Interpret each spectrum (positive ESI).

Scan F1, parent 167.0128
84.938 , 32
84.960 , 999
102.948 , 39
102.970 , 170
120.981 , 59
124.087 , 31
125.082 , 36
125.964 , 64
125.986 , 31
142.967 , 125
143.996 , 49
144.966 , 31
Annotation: Likely inorganic or metal-containing ion. Retention 427 s.

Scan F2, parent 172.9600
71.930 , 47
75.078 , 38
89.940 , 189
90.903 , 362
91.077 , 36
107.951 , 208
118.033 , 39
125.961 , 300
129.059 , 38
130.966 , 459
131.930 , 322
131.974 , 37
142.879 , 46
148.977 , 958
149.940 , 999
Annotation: Likely inorganic or metal-containing ion. Retention 427 s.

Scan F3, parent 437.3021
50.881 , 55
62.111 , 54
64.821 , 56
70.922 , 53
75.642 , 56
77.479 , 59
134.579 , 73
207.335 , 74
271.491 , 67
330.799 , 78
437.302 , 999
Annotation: Ion formula C27H42NaO3+; adduct and structure open. This ion alone may not settle the call. Retention 429 s.

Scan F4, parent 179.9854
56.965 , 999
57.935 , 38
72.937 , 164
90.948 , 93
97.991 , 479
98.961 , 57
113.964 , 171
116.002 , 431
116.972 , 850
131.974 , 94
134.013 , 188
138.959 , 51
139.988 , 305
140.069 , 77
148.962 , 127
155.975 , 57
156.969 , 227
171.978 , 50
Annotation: Likely inorganic or metal-containing ion. Retention 430 s.

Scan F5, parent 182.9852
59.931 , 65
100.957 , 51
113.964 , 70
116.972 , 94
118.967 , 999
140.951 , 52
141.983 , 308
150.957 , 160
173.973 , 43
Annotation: Likely inorganic or metal-containing ion. Retention 435 s.

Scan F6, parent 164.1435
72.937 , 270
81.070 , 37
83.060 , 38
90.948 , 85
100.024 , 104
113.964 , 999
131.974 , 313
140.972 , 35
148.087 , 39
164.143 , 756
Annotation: Likely inorganic or metal-containing ion. Retention 438 s.

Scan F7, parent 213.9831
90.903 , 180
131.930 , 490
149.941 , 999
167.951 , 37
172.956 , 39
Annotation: Likely inorganic or metal-containing ion. Retention 440 s.

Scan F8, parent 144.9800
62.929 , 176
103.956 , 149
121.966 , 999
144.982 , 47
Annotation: Likely inorganic or metal-containing ion. Retention 444 s.

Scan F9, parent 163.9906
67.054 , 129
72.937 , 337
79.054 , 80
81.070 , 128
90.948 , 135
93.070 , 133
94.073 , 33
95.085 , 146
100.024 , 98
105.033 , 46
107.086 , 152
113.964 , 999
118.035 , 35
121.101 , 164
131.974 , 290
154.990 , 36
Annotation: Likely inorganic or metal-containing ion. Retention 445 s.

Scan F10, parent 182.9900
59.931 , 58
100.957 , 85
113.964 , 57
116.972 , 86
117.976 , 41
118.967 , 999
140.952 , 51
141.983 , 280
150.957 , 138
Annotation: Likely inorganic or metal-containing ion. Retention 446 s.

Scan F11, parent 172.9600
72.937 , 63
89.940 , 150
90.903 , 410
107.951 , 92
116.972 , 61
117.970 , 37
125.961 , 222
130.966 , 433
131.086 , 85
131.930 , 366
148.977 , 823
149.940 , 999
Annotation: Likely inorganic or metal-containing ion. Retention 448 s.

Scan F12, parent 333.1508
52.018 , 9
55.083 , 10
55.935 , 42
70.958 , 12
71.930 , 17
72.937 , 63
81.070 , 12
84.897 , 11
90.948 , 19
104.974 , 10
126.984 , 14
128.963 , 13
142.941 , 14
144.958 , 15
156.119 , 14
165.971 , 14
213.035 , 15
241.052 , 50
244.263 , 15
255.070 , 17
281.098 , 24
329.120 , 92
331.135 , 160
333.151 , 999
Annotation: Likely iron adduct ion: FeC18H29O2+. Retention 448 s.

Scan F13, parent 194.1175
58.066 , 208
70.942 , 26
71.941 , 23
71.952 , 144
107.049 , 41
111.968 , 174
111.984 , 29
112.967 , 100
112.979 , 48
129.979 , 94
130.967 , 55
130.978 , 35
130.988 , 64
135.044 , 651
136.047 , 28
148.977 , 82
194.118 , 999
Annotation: Likely formula C11H16NO2 ([M]+, ion C11H16NO2+). Retention 451 s.
Peak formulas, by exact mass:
  194.118 C11H16NO2+ (precursor)
  135.044 C8H7O2+ (C3H9N lost)
  107.049 C7H7O+ (C4H9NO lost)
  58.066 C3H8N+
Ranked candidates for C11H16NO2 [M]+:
  (4-carboxyphenyl)methyl-trimethylazanium, C[N+](C)(C)Cc1ccc(C(=O)O)cc1 53%
  other 47%

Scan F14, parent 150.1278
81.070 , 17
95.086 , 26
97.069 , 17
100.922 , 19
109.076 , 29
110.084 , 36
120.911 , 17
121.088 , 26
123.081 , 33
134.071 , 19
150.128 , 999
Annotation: Best ion formula, uncertain: C10H16N+. Retention 451 s.

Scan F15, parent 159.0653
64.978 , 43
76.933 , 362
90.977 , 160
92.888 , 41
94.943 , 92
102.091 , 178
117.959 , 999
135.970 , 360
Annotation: Likely inorganic or metal-containing ion. Retention 452 s.

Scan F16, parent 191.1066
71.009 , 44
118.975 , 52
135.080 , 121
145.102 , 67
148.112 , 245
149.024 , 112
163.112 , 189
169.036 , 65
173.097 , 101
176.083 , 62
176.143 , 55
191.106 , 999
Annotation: Likely formula C12H14O2 ([M+H]+, ion C12H15O2+). Retention 453 s.

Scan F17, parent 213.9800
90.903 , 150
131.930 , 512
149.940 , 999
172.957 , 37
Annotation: Likely inorganic or metal-containing ion. Retention 457 s.

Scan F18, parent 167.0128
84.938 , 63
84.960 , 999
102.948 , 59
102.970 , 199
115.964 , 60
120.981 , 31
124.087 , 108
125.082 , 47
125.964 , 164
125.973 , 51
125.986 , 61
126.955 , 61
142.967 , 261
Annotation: Likely inorganic or metal-containing ion. Retention 458 s.

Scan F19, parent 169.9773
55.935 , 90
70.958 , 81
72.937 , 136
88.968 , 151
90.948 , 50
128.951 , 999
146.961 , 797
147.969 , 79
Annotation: Likely inorganic or metal-containing ion. Retention 458 s.

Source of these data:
Species: Rattus norvegicus
Instrument: Q Exactive
Material: cecum
Extract: 50% MeOH
Setting: site NY
Method: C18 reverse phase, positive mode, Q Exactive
Study: CMI - SEED - Cecum Metabolomics
Repository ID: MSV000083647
